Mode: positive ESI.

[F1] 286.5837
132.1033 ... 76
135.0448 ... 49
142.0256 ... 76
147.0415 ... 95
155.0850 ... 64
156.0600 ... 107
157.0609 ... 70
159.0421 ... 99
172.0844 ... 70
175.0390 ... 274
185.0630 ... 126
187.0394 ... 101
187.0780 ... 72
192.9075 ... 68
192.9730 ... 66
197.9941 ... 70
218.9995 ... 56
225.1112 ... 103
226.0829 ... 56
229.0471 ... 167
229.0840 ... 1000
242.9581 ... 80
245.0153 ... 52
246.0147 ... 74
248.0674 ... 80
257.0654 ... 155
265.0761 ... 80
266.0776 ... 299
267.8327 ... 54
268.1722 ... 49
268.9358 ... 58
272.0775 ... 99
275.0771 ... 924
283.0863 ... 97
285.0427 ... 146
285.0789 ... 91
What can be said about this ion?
No confident formula. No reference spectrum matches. Retention 0.6 min.

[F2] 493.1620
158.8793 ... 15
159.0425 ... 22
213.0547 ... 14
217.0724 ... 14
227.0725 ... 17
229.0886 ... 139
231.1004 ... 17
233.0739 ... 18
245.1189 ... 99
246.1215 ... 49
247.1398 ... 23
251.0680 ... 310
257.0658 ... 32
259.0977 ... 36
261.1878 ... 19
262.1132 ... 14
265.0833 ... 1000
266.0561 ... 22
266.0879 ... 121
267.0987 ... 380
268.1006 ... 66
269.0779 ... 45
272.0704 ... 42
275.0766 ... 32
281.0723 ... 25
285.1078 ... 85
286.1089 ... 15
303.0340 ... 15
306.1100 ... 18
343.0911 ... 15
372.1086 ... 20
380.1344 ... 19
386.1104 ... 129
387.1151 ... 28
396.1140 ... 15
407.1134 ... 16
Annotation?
Ion formula probably C29H26NaO6+. Confidence 0.69. Retention 0.7 min.
Fragment ions: 251.0680 = C14H12NaO3+; 265.0833 = C15H14NaO3+; 267.0987 = C15H16NaO3+; 269.0779 = C14H14NaO4+; 386.1104 = C22H19NaO5+•

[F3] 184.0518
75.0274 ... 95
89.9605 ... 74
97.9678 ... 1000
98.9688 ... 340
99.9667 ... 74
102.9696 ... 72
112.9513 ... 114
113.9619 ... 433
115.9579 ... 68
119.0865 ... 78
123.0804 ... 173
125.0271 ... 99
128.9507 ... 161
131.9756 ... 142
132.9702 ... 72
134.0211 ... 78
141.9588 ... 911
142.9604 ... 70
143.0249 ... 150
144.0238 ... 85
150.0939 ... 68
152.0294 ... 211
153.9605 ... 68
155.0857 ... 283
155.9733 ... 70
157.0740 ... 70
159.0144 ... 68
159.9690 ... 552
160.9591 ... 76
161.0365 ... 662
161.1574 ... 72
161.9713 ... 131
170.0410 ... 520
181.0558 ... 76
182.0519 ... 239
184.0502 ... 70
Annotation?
Low-mass fragments fit 123.0804 C8H11O+. No confident formula. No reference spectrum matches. Retention 0.6 min.

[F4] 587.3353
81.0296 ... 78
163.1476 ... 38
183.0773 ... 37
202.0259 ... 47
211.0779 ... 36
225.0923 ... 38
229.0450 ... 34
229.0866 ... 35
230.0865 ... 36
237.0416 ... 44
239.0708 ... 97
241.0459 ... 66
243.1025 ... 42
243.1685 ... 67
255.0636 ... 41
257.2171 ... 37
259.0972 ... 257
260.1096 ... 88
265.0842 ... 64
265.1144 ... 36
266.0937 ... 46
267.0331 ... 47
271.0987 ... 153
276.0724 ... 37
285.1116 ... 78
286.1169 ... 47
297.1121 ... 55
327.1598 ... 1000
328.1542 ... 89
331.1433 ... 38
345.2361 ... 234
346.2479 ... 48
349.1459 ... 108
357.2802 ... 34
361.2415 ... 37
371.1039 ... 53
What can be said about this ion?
Ion formula probably C35H48NaO6+. Confidence 0.73. Retention 0.7 min.
Fragment ions: 239.0708 = C15H11O3+; 241.0459 = C12H10NaO4+; 243.1025 = C15H15O3+; 259.0972 = C15H15O4+; 265.0842 = C15H14NaO3+; 285.1116 = C17H17O4+; 297.1121 = C18H17O4+; 327.1598 = C20H23O4+

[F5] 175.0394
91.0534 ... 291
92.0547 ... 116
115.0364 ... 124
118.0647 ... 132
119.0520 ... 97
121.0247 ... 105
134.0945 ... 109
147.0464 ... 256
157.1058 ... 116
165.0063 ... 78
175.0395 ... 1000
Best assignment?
Ion formula probably C10H7O3+. Retention 0.7 min.

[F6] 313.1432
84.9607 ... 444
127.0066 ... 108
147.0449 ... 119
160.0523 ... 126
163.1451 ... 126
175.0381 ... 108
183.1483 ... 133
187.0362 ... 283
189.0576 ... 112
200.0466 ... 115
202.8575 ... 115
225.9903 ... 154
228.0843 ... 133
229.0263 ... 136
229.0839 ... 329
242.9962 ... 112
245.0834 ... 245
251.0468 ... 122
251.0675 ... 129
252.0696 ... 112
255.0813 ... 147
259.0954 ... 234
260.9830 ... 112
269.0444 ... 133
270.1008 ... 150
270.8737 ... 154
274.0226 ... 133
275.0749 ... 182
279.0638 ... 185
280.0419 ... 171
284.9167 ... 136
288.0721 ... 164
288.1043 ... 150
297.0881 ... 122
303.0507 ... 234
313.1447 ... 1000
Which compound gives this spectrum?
Ion formula probably C19H21O4+. A better scan would help confirm this. Some main peaks are unassigned, so the spectrum may be mixed. Retention 0.6 min.

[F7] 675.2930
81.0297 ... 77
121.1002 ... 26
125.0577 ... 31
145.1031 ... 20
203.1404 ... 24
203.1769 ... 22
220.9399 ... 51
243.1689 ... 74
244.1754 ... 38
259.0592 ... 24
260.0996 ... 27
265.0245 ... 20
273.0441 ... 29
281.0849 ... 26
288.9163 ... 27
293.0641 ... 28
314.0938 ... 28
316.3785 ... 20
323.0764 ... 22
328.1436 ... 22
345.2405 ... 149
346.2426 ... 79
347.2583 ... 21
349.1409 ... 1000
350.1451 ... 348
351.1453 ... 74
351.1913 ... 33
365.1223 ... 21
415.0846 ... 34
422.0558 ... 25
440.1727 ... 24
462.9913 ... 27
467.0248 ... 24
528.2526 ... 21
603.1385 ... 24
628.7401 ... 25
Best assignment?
Ion formula probably C40H44NaO8+. Confidence 0.64. Retention 0.6 min.
Fragment ions: 349.1409 = C20H22NaO4+

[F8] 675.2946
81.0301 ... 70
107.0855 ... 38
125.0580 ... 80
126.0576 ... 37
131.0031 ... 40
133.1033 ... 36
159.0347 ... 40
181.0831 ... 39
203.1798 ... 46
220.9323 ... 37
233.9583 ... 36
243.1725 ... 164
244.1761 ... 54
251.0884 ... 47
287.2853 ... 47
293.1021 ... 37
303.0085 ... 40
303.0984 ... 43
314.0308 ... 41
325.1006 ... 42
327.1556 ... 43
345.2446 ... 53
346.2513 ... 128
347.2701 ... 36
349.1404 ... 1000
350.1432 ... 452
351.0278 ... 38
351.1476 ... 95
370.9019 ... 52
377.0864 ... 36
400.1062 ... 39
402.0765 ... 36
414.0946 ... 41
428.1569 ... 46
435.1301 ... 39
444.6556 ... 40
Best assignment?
Ion formula probably C40H44NaO8+. Confidence 0.64. Retention 0.6 min.
Fragment ions: 81.0301 = C3H6NaO+; 125.0580 = C5H10NaO2+; 203.1798 = C15H23+; 243.1725 = C15H24NaO+; 251.0884 = C11H16NaO5+; 303.0984 = C18H16NaO3+; 327.1556 = C18H24NaO4+; 346.2513 = C22H34O3+•; 349.1404 = C20H22NaO4+

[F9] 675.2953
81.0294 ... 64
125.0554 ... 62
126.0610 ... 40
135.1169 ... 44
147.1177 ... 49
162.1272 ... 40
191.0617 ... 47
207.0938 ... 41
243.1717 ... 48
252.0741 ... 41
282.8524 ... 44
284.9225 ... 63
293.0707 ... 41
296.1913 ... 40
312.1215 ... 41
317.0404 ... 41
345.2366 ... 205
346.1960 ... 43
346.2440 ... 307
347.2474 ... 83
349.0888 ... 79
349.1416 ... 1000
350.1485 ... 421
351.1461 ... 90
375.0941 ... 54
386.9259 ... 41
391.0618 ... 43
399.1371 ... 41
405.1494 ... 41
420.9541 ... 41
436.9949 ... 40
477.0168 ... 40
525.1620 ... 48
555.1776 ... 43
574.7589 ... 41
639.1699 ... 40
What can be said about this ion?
Ion formula probably C40H44NaO8+. Confidence 0.64. Retention 0.6 min.
Fragment ions: 135.1169 = C10H15+; 147.1177 = C11H15+; 243.1717 = C15H24NaO+; 317.0404 = C17H10NaO5+; 349.0888 = C15H18NaO8+; 350.1485 = C20H23NaO4+•; 405.1494 = C28H21O3+

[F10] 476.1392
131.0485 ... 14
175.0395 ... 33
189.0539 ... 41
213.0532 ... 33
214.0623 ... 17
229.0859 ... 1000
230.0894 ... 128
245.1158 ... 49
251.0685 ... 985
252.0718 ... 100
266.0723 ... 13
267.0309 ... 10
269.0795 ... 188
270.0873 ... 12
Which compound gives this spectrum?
No confident formula. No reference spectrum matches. Retention 0.6 min.

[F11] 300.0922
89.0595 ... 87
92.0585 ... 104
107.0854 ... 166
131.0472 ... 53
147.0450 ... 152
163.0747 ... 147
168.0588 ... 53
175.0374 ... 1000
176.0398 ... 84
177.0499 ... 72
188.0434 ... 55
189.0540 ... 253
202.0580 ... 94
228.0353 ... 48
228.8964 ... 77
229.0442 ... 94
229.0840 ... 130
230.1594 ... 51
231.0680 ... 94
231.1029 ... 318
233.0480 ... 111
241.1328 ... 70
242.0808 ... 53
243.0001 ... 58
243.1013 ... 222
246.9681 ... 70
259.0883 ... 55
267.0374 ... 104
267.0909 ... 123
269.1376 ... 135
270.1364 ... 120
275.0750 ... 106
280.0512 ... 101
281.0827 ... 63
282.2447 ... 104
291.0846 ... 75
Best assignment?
Low-mass fragments fit 89.0595 C4H9O2+. No confident formula. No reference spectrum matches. Retention 0.6 min.

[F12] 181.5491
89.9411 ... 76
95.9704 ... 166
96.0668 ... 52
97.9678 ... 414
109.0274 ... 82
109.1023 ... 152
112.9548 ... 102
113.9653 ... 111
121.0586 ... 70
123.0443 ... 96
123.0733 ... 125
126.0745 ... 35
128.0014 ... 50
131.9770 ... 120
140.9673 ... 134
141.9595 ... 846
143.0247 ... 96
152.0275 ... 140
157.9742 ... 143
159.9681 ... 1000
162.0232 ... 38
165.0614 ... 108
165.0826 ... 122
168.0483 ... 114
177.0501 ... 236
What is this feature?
Reads as inorganic or metal-containing ion. Confidence 0.80. Retention 0.6 min.

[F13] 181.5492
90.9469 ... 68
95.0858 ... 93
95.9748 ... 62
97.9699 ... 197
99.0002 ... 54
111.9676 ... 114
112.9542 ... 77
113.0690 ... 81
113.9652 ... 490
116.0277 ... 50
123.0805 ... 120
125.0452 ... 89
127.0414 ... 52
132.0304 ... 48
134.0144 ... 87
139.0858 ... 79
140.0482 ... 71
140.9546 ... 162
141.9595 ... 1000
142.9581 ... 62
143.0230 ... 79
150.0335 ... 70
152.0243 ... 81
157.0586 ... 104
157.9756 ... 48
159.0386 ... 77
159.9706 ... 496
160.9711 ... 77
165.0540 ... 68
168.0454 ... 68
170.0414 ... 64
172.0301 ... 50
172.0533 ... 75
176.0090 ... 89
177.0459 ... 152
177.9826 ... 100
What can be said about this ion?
Reads as inorganic or metal-containing ion. Confidence 0.80. Retention 0.6 min.

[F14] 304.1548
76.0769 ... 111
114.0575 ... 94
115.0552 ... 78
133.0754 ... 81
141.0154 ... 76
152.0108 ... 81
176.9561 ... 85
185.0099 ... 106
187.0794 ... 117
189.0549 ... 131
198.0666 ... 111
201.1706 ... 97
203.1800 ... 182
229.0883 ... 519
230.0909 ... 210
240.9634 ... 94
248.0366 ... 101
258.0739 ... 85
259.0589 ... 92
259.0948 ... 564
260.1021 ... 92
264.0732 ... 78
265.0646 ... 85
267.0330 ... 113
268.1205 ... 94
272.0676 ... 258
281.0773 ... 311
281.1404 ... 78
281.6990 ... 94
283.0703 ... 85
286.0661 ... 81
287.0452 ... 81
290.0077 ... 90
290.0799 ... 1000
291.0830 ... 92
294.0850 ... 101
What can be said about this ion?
Ion formula probably C17H22NO4+. A better scan would help confirm this. Some main peaks are unassigned, so the spectrum may be mixed. Retention 0.6 min.

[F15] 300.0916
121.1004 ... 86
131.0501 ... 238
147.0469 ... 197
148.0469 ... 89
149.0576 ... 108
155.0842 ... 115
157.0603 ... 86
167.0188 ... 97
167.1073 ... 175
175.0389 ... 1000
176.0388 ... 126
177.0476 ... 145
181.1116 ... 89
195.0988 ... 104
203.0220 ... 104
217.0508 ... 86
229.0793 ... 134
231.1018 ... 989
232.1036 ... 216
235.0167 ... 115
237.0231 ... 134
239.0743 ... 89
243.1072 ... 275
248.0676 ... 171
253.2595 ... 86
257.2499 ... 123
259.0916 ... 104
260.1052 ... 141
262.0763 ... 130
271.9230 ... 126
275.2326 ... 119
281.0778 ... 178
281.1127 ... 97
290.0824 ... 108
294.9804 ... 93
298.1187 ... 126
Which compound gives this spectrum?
Low-mass fragments fit 167.1073 C10H15O2+, 157.0603 C6H9N2O3+. No confident formula. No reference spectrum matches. Retention 0.7 min.

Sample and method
Instrument: maXis 4G
This injection: method: maXis 4G LC-MS; run type: blank
Study: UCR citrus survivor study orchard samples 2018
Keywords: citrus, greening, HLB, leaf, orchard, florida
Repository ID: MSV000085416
